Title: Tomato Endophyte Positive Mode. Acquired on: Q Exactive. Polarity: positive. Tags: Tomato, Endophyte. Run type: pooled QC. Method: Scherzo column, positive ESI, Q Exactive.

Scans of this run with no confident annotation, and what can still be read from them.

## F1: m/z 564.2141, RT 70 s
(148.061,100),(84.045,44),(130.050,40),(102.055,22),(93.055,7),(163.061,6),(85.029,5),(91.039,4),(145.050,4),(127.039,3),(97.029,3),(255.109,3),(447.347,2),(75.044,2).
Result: Fragments with one fitting formula: 130.050 C5H8NO3+, 102.055 C4H8NO2+, 93.055 C3H9O3+, 85.029 C4H5O2+, 84.045 C4H6NO+. Commonly read as 84.045 (glutamate or glutamine fragment), though other structures fit.

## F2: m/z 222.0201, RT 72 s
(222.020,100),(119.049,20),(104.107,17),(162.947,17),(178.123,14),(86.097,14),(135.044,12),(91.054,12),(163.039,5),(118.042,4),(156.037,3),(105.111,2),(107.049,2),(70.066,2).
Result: Tentative composition C5H13KNO4S+. A better scan would help confirm this.

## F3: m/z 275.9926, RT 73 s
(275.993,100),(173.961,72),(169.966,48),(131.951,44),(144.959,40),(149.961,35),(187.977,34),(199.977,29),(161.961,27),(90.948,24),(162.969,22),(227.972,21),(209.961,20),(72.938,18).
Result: Likely inorganic or metal-containing ion. (p = 0.80)

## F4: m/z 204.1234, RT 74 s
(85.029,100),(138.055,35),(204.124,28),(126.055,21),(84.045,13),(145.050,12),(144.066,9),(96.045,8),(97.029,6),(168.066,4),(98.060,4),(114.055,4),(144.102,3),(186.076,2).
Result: Tentatively Acetylcarnitine, CC(=O)OC(CC(=O)O)C[N+](C)(C)C or a related isomer (C9H18NO4, [M]+). Likely class: Fatty Acyls. (p = 0.57).
Ranked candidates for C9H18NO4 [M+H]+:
- Acetylcarnitine, CC(=O)OC(CC(=O)O)C[N+](C)(C)C: 30%
- not listed: 70%
Peak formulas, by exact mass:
- m/z 84.045 C4H6NO+ (C5H12O3 lost)
- m/z 85.029 C4H5O2+ (C5H13NO2 lost)
- m/z 96.045 C5H6NO+ (C4H12O3 lost)
- m/z 97.029 C5H5O2+ (C4H13NO2 lost)
- m/z 98.060 C5H8NO+ (C4H10O3 lost)
- m/z 114.055 C5H8NO2+ (C4H10O2 lost)
- m/z 126.055 C6H8NO2+ (C3H10O2 lost)
- m/z 138.055 C7H8NO2+ (C2H10O2 lost)
- m/z 144.066 C6H10NO3+ (C3H8O lost)
- m/z 145.050 C6H9O4+ (C3H9N lost)
- m/z 204.124 C9H18NO4+ precursor

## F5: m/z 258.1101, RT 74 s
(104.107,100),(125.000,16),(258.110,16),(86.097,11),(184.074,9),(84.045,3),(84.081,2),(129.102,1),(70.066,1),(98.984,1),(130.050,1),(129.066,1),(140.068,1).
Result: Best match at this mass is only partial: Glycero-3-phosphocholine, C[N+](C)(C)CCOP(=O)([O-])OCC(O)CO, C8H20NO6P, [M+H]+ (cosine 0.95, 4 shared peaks). Candidate ion formulas, none certain: C8H21NO6P+, score 0.64; C10H21KNO4+, score 0.19; C13H17NNaO3+, score 0.09. If C8H21NO6P+: fragment formulas: 184.074 C5H15NO4P+, 125.000 C2H6O4P+, 104.107 C5H14NO+, 86.097 C5H12N+.

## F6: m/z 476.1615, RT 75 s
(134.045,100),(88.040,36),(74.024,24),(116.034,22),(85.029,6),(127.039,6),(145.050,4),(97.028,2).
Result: Tentative composition C16H30NO15+. Another ion of the same compound would help confirm this. (p = 0.53).
Peak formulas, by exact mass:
- m/z 74.024 C2H4NO2+
- m/z 85.029 C4H5O2+
- m/z 88.040 C3H6NO2+
- m/z 116.034 C4H6NO3+
- m/z 127.039 C6H7O3+
- m/z 134.045 C4H8NO4+
- m/z 145.050 C6H9O4+

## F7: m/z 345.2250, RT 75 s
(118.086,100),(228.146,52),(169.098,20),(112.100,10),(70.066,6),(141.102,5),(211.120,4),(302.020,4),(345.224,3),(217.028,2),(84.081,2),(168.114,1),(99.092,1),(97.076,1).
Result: Likely formula C14H28N6O4 ([M+H]+, ion C14H29N6O4+). A better scan would help confirm this. (p = 0.80).
Peak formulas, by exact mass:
- m/z 70.066 C4H8N+
- m/z 118.086 C5H12NO2+
- m/z 141.102 C7H13N2O+
- m/z 169.098 C8H13N2O2+ (C6H16N4O2 lost)
- m/z 228.146 C9H18N5O2+ (C5H11NO2 lost)
- m/z 345.224 C14H29N6O4+ precursor

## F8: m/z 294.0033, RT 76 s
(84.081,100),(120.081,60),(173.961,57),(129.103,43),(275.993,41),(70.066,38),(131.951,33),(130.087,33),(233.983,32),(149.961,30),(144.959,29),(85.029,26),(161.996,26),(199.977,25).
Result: Likely inorganic or metal-containing ion. (p = 0.80)

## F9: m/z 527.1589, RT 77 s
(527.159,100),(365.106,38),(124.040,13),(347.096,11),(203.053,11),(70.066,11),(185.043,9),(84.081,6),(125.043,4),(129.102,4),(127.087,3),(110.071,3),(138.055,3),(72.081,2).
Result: Losses from the precursor: C6H10O5 to 365.106, C6H12O6 to 347.096, C12H20O10 to 203.053. Fragments with one fitting formula: 138.055 C7H8NO2+, 124.040 C6H6NO2+, 110.071 C5H8N3+, 84.081 C5H10N+, 72.081 C4H10N+, 70.066 C4H8N+. Commonly read as 84.081 (lysine or pipecolate immonium), 70.066 (proline immonium), though other structures fit.

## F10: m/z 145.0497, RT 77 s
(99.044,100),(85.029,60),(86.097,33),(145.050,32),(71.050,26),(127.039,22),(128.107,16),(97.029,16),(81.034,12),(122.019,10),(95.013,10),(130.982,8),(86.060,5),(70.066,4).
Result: Losses from the precursor: H2O to 127.039, CH2O2 to 99.044, C2H4O2 to 85.029, C2H2O3 to 71.050. Fragments with one fitting formula: 127.039 C6H7O3+, 99.044 C5H7O2+, 97.029 C5H5O2+, 85.029 C4H5O2+, 81.034 C5H5O+, 71.050 C4H7O+.

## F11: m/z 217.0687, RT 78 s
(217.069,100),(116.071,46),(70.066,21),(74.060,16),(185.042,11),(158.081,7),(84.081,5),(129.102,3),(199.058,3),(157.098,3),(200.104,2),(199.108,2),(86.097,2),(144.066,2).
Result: Losses from the precursor: CH4O to 185.042. Fragments with one fitting formula: 74.060 C3H8NO+, 70.066 C4H8N+. Commonly read as 70.066 (proline immonium), though other structures fit.

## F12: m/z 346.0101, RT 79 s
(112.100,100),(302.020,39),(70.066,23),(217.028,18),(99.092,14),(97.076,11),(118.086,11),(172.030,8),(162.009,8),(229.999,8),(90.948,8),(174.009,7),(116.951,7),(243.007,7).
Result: Losses from the precursor: CO2 to 302.020. Fragments with one fitting formula: 118.086 C5H12NO2+, 99.092 C5H11N2+, 97.076 C5H9N2+, 70.066 C4H8N+. Commonly read as 70.066 (proline immonium), though other structures fit.

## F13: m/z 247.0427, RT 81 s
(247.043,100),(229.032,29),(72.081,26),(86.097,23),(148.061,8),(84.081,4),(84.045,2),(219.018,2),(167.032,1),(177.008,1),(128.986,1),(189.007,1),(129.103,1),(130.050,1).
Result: Candidate ion formulas, none certain: C5H15N2O5S2+, score 0.24. Losses from the precursor: H2O to 229.032. Fragments with one fitting formula: 84.045 C4H6NO+.

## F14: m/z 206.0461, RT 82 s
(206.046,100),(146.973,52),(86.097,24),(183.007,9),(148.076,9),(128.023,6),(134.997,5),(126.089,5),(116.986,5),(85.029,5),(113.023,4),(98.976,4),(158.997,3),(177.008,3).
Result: [M+Na]+ of C5H13NO4S; best candidate, uncertain: choline sulfate, C[N+](C)(C)CCOS(=O)(=O)[O-]. (p = 0.63).
Ranked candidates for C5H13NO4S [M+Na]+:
- choline sulfate, C[N+](C)(C)CCOS(=O)(=O)[O-]: 63%
- not listed: 37%
Peak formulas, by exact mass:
- m/z 85.029 C4H5O2+ (CH8NNaO2S lost)
- m/z 86.097 C5H12N+ (HNaO4S lost)
- m/z 98.976 H3O4S+ (C5H10NNa lost)
- m/z 113.023 C5H5O3+ (H8NNaOS lost)
- m/z 126.089 C5H13NNaO+ (SO3 lost)
- m/z 146.973 C2H4NaO4S+ (C3H9N lost)
- m/z 206.046 C5H13NNaO4S+ precursor

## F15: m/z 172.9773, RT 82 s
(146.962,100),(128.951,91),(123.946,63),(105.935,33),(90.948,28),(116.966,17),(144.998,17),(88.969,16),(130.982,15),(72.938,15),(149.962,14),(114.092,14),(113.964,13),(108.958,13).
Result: Likely inorganic or metal-containing ion. (p = 0.80)

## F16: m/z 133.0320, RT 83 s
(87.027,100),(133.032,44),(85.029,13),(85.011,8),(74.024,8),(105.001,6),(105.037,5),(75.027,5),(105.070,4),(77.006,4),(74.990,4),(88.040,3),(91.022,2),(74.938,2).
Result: Likely formula C5H8O2S ([M+H]+, ion C5H9O2S+). (p = 0.88).
Ranked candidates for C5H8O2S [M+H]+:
- 3-methylsulfanyloxolan-2-one, CSC1CCOC1=O: 31%
- not listed: 69%
Peak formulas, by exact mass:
- m/z 75.027 C3H7S+ (C2H2O2 lost)
- m/z 85.011 C4H5S+ (CH4O2 lost)
- m/z 85.029 C4H5O2+ (CH4S lost)
- m/z 87.027 C4H7S+ (CH2O2 lost)
- m/z 105.001 C3H5O2S+ (C2H4 lost)
- m/z 105.037 C4H9OS+ (CO lost)
- m/z 133.032 C5H9O2S+ precursor

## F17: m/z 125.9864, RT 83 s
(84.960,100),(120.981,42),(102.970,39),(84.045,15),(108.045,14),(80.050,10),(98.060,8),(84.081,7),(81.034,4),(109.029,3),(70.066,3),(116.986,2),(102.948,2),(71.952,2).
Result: Reads as calcium adduct ion (CaC3H4NO2+). (p = 0.65)

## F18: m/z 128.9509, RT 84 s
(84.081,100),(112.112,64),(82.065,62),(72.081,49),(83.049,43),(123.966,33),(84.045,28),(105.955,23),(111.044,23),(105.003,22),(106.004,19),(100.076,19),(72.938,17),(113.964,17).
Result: No confident match or formula.

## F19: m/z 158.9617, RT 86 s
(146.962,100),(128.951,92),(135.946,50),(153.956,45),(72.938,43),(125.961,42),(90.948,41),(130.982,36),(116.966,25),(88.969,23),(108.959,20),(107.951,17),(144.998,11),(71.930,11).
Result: Likely inorganic or metal-containing ion. (p = 0.80)

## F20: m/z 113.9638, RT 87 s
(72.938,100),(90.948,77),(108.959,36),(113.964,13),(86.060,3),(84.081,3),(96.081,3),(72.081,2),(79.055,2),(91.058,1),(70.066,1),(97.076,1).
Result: Reads as iron adduct ion (FeC2H4NO+). (p = 0.97)

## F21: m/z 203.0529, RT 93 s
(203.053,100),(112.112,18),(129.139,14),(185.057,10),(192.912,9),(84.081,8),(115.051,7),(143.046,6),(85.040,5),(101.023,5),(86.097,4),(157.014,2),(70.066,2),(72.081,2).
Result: Fragments with one fitting formula: 157.014 C6H5O5+, 143.046 C5H7N2O3+, 85.040 C3H5N2O+.

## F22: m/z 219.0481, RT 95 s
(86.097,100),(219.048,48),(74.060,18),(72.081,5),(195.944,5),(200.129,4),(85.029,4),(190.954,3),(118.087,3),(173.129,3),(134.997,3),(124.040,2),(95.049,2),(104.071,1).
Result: Unassigned.

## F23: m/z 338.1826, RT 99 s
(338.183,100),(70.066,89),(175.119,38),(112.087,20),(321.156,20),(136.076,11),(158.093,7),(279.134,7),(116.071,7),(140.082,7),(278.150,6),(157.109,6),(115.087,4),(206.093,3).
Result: Tentatively Arginyltyrosine, N=C(N)NCCCC(N)C(=O)NC(Cc1ccc(O)cc1)C(=O)O or a related isomer (C15H23N5O4, [M+H]+). Likely class: Carboxylic acids and derivatives. (p = 0.51).
Ranked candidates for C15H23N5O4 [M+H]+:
- Arginyltyrosine, N=C(N)NCCCC(N)C(=O)NC(Cc1ccc(O)cc1)C(=O)O: 25%
- Kyotorphin, N=C(N)NCCCC(NC(=O)C(N)Cc1ccc(O)cc1)C(=O)O: 10%
- not listed: 65%
Peak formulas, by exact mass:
- m/z 70.066 C4H8N+
- m/z 112.087 C5H10N3+
- m/z 115.087 C5H11N2O+
- m/z 116.071 C5H10NO2+
- m/z 136.076 C8H10NO+
- m/z 140.082 C6H10N3O+ (C9H14N2O3 lost)
- m/z 157.109 C6H13N4O+ (C9H11NO3 lost)
- m/z 158.093 C6H12N3O2+ (C9H12N2O2 lost)
- m/z 175.119 C6H15N4O2+ (C9H9NO2 lost)
- m/z 278.150 C14H20N3O3+ (CH4N2O lost)
- m/z 279.134 C14H19N2O4+ (CH5N3 lost)
- m/z 321.156 C15H21N4O4+ (NH3 lost)
- m/z 338.183 C15H24N5O4+ precursor

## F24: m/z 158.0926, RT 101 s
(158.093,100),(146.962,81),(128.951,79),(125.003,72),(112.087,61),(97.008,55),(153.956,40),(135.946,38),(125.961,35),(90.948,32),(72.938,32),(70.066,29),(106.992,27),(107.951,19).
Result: Likely formula C6H11N3O2 ([M+H]+, ion C6H12N3O2+). Some main peaks are unassigned, so the spectrum may be mixed.

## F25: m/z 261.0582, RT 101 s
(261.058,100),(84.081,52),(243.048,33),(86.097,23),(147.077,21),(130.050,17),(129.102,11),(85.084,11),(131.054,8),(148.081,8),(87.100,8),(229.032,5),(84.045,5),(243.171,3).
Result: Losses from the precursor: H2O to 243.048. Fragments with one fitting formula: 130.050 C5H8NO3+, 84.045 C4H6NO+.

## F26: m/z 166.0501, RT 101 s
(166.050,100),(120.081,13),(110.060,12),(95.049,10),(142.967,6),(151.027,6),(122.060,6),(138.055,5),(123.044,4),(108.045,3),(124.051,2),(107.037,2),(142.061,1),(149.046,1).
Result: Likely formula C8H7NO3 ([M+H]+, ion C8H8NO3+). (p = 0.87).
Ranked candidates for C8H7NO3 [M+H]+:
- Coixol, COc1ccc2nc(O)oc2c1: 45%
- 5-methoxy-3H-1,3-benzoxazol-2-one, COc1ccc2oc(=O)[nH]c2c1: 11%
- not listed: 44%
Peak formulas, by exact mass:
- m/z 95.049 C6H7O+ (C2HNO2 lost)
- m/z 107.037 C6H5NO+•
- m/z 108.045 C6H6NO+ (C2H2O2 lost)
- m/z 110.060 C6H8NO+ (C2O2 lost)
- m/z 122.060 C7H8NO+ (CO2 lost)
- m/z 123.044 C7H7O2+ (HNCO lost)
- m/z 138.055 C7H8NO2+ (CO lost)
- m/z 151.027 C7H5NO3+•
- m/z 166.050 C8H8NO3+ precursor

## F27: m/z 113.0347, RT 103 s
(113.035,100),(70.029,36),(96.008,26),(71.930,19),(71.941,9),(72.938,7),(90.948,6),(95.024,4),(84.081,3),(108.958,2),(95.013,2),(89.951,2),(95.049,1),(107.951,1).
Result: [M+H]+ of C4H4N2O2, probably Uracil, O=c1cc[nH]c(=O)[nH]1. (p = 0.79).
Ranked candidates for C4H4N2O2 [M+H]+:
- Uracil, O=c1cc[nH]c(=O)[nH]1: 79%
- not listed: 21%
Peak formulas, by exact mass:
- m/z 70.029 C3H4NO+ (HNCO lost)
- m/z 95.024 C4H3N2O+ (H2O lost)
- m/z 96.008 C4H2NO2+ (NH3 lost)
- m/z 113.035 C4H5N2O2+ precursor

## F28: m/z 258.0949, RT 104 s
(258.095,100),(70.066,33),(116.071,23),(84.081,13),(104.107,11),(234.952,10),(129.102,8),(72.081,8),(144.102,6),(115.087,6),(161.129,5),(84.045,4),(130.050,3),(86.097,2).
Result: Tentative composition C9H17NNaO6+. Another ion of the same compound would help confirm this. (p = 0.89).
Peak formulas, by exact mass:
- m/z 70.066 C4H8N+ (C5H9NaO6 lost)
- m/z 72.081 C4H10N+ (C5H7NaO6 lost)
- m/z 84.045 C4H6NO+ (C5H11NaO5 lost)
- m/z 84.081 C5H10N+ (C4H7NaO6 lost)
- m/z 86.097 C5H12N+ (C4H5NaO6 lost)
- m/z 104.107 C5H14NO+ (C4H3NaO5 lost)
- m/z 116.071 C5H10NO2+ (C4H7NaO4 lost)
- m/z 130.050 C5H8NO3+ (C4H9NaO3 lost)
- m/z 144.102 C7H14NO2+ (C2H3NaO4 lost)
- m/z 258.095 C9H17NNaO6+ precursor

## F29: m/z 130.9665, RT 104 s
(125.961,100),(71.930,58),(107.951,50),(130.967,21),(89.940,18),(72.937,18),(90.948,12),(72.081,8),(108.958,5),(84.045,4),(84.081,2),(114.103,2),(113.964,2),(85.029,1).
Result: Likely inorganic or metal-containing ion. (p = 0.80)
